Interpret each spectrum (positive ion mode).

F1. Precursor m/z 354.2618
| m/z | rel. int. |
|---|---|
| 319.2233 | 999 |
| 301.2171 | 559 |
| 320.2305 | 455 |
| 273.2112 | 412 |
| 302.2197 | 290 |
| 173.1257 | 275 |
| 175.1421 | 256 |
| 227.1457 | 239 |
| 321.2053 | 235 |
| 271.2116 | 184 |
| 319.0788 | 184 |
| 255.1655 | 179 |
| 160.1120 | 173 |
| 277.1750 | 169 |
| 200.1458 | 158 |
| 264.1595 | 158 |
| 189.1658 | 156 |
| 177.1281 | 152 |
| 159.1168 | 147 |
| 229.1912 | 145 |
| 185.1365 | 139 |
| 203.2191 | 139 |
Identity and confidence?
Tentative composition C20H36NO4+. Likely class: Fatty Acyls. RT 4.3 min.
Fragment ions: 319.2233 C20H31O3+ (loss of H2O + NH3); 301.2171 C20H29O2+ (loss of 2 H2O + NH3); 189.1658 C14H21+; 177.1281 C12H17O+; 160.1120 C11H14N+; 159.1168 C12H15+

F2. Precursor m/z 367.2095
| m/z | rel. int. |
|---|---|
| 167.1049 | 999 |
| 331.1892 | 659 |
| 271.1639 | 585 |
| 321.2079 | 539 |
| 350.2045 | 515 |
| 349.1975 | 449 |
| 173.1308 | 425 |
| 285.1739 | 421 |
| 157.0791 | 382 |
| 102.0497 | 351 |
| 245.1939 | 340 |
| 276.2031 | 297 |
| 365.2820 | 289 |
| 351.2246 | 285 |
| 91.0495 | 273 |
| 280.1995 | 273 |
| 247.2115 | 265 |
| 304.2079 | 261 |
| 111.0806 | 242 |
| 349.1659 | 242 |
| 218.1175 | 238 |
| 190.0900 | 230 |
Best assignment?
Mass differences fit H2O to 349.1975, 2 H2O to 331.1892. RT 4.7 min.

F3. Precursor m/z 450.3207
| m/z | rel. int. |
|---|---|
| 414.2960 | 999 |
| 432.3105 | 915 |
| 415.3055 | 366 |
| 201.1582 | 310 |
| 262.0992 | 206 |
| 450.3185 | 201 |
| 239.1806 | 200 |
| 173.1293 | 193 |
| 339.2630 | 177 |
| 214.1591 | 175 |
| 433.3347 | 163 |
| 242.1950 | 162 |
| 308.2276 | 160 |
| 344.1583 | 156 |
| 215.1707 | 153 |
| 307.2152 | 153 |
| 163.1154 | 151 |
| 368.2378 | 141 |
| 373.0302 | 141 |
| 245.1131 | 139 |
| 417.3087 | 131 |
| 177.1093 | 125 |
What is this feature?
The ion is C26H44NO5+. RT 4.8 min.
Fragment ions: 450.3185 C26H44NO5+ (precursor); 432.3105 C26H42NO4+ (loss of H2O); 414.2960 C26H40NO3+ (loss of 2 H2O); 239.1806 C18H23+; 214.1591 C15H20N+
Candidates for C26H43NO5 [M+H]+, with the chance of each: glycodeoxycholic acid, CC(CCC(=O)NCC(=O)O)C1CCC2C3CCC4CC(O)CCC4(C)C3CC(O)C12C (25%); Glycohyodeoxycholic acid, CC(CCC(=O)NCC(=O)O)C1CCC2C3CC(O)C4CC(O)CCC4(C)C3CCC12C (8%); other (67%)

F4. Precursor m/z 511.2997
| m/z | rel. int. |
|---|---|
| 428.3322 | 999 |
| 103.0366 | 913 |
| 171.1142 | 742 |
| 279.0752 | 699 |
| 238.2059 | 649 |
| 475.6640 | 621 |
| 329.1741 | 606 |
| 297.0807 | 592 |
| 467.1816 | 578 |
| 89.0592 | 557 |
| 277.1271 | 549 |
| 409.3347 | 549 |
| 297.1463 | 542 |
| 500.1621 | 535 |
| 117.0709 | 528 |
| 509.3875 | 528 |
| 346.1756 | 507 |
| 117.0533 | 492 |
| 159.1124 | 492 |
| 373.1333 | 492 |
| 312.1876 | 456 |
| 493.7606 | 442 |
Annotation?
Tentative composition C29H44NaO6+. Another ion of the same compound would help confirm this. RT 5.3 min.

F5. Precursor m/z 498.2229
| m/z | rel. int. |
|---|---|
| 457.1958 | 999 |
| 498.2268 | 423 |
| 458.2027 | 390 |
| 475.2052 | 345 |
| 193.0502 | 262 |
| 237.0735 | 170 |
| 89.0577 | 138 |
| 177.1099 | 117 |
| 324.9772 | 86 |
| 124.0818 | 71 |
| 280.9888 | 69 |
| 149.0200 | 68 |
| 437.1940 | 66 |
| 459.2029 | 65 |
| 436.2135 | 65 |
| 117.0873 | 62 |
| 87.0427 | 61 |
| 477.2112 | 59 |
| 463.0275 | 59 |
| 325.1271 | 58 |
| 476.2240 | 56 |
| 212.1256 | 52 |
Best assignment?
By mass alone: 89.0577 C4H9O2+, 87.0427 C4H7O2+. RT 4.2 min.

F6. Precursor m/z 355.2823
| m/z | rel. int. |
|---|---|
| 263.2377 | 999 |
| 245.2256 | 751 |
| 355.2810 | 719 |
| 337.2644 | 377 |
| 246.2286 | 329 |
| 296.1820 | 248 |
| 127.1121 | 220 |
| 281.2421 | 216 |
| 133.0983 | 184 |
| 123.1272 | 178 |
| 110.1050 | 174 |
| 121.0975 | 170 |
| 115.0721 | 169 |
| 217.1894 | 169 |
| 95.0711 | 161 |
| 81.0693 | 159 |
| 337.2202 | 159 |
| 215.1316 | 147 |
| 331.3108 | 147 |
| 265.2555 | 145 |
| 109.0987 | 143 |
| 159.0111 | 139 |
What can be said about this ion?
Tentative composition C21H39O4+. RT 5.7 min.

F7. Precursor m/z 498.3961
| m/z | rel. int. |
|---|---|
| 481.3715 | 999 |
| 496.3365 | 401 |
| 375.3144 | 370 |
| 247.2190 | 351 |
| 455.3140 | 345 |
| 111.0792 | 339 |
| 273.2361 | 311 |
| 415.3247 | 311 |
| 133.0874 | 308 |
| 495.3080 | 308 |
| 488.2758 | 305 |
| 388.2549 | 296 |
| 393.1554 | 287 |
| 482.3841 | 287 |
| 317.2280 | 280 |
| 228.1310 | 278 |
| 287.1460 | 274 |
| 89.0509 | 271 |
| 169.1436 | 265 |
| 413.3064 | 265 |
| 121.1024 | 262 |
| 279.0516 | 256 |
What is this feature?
Mass differences fit NH3 to 481.3715. By mass alone: 121.1024 C9H13+. RT 5.9 min.

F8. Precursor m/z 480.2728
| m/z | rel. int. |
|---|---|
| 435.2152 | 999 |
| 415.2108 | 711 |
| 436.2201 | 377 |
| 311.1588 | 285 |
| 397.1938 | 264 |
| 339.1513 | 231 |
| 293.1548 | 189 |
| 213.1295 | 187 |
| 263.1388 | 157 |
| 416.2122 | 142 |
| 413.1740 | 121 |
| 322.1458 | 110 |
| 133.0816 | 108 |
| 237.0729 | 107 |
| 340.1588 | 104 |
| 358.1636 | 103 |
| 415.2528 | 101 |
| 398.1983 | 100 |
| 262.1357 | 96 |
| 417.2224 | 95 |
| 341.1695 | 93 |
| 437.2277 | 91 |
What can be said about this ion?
Mass differences fit C2H7N to 435.2152. RT 4.2 min.

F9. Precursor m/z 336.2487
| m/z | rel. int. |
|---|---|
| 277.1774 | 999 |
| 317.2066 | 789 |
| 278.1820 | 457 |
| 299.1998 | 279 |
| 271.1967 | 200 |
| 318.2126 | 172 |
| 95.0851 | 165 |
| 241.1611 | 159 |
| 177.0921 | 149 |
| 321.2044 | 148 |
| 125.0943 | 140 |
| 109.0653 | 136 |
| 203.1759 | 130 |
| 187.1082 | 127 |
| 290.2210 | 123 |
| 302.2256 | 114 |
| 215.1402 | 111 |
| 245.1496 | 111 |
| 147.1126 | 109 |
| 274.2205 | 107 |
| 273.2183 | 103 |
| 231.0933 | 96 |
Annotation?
Tentative composition C20H34NO3+. This scan alone may not settle the call. Much of the strong signal is not assigned to this ion. RT 4.3 min.

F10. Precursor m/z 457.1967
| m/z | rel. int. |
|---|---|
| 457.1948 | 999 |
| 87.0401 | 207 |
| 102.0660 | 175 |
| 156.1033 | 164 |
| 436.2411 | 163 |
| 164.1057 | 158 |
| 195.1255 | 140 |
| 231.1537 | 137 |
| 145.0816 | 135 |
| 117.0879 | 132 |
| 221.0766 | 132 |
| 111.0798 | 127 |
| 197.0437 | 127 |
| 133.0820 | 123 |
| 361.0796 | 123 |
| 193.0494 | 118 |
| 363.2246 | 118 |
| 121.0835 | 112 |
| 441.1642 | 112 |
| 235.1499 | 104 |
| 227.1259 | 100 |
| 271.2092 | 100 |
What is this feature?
Tentative composition C24H31FNaO6+. Another ion of the same compound would help confirm this. RT 4.2 min.

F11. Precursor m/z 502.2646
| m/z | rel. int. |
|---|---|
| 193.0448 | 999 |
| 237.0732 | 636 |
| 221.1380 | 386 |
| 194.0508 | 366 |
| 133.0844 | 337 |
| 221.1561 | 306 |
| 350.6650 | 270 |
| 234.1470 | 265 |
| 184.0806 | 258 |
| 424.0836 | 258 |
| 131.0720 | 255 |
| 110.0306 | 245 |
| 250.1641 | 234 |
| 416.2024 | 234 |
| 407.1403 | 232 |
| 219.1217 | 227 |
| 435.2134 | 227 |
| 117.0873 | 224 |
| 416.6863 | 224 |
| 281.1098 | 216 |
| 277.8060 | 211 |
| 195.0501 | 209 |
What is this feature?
No confident match or formula. RT 4.0 min.

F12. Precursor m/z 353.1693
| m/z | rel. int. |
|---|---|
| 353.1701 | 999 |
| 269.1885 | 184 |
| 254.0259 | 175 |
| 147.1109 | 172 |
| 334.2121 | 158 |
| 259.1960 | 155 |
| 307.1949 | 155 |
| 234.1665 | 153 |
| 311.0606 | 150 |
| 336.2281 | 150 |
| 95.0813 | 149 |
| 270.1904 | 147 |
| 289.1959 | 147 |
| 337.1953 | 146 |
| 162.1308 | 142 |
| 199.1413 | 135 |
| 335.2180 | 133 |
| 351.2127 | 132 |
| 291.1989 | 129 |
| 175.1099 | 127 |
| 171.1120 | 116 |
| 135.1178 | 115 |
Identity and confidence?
Tentative composition C20H26NaO4+. Another ion of the same compound would help confirm this. Much of the strong signal is not assigned to this ion. RT 4.4 min.

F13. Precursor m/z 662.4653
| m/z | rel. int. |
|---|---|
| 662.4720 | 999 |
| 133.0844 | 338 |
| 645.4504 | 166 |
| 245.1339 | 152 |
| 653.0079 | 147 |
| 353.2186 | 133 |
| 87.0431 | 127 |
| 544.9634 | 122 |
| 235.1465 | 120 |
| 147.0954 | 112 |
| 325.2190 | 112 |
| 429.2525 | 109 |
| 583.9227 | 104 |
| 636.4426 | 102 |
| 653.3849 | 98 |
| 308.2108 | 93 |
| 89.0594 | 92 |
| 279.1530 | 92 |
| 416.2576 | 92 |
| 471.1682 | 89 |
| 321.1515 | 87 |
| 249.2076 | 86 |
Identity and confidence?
By mass alone: 89.0594 C4H9O2+, 87.0431 C4H7O2+. RT 4.2 min.

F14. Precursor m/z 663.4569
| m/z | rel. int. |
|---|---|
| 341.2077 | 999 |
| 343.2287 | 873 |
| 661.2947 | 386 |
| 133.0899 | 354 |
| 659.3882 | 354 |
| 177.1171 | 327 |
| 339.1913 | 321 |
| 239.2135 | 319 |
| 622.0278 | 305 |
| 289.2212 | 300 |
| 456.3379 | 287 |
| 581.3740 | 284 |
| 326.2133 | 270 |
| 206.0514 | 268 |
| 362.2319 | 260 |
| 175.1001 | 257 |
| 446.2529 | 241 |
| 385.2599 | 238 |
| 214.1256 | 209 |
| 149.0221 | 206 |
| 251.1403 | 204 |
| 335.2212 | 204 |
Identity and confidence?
Tentative composition C40H64NaO6+. This scan alone may not settle the call. RT 5.8 min.

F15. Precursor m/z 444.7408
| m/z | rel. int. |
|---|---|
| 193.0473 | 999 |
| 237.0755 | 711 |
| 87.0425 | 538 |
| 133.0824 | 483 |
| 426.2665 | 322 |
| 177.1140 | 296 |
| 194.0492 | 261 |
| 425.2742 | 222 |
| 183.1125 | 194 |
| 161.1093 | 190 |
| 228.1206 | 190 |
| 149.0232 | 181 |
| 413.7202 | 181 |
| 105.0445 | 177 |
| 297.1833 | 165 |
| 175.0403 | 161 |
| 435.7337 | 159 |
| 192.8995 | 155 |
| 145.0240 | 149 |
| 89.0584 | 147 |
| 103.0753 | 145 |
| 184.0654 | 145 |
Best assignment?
By mass alone: 89.0584 C4H9O2+, 87.0425 C4H7O2+. RT 3.9 min.

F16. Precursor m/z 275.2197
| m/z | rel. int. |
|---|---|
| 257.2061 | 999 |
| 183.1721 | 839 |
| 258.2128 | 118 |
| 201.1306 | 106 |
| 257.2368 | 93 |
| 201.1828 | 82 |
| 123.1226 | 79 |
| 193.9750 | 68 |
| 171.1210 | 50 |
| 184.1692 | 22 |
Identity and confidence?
The ion is C15H31O4+. This scan alone may not settle the call. RT 5.8 min.

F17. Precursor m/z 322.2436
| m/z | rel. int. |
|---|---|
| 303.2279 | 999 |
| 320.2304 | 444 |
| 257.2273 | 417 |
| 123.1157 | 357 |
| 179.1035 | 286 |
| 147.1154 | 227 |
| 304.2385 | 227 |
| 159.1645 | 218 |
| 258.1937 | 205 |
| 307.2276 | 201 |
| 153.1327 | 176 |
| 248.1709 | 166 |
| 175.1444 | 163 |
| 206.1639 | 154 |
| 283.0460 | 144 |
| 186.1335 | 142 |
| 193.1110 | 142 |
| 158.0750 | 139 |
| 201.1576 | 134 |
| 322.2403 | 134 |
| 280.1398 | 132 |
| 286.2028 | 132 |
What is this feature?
Tentative composition C20H33O3+. The selected precursor is its M+1 isotope peak. RT 5.6 min.

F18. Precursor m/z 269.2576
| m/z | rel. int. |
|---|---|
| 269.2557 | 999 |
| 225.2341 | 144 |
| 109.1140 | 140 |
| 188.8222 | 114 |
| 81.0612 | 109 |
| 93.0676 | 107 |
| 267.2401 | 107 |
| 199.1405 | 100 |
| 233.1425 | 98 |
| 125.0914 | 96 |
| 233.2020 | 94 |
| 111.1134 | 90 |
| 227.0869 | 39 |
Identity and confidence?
Tentative composition C16H33N2O+. This scan alone may not settle the call. RT 4.6 min.

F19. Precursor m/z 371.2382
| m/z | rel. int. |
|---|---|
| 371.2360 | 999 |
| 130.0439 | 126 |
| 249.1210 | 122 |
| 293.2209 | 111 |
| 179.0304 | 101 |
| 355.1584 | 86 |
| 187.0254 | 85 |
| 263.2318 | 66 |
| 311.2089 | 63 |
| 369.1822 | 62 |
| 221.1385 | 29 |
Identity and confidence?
Tentative composition C18H36NaO6+. Another ion of the same compound would help confirm this. RT 5.7 min.

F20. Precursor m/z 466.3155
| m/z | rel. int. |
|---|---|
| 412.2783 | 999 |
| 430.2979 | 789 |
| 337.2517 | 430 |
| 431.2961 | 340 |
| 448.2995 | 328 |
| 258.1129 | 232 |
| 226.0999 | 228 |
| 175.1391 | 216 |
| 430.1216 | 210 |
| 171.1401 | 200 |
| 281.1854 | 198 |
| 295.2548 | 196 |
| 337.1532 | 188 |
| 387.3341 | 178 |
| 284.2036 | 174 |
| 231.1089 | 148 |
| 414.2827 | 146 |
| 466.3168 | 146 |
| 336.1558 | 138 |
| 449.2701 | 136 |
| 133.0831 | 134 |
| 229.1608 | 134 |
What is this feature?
The ion is C26H44NO6+. RT 4.2 min.

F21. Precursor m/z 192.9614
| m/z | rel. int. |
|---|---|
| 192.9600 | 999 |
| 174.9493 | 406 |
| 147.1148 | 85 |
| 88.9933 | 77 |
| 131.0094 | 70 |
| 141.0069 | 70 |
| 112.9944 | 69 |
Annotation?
Mass differences fit H2O to 174.9493, HPO3 to 112.9944. RT 4.0 min.

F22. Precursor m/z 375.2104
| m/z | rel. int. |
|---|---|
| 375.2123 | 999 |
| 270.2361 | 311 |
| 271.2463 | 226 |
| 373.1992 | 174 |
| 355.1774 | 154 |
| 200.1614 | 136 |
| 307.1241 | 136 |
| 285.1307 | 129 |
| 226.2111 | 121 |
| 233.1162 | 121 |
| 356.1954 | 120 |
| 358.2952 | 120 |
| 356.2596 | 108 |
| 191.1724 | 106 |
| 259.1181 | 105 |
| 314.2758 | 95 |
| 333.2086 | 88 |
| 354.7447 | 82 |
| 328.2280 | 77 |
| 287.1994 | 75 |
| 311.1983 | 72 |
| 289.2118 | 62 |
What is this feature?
Tentative composition C20H32NaO5+. Another ion of the same compound would help confirm this. Much of the strong signal is not assigned to this ion. RT 5.3 min.

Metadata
Organism: Homo sapiens
Instrument: maXis
Preparation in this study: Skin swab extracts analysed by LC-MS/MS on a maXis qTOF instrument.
This injection: material: skin swab extract
Dataset: skin swabs
MassIVE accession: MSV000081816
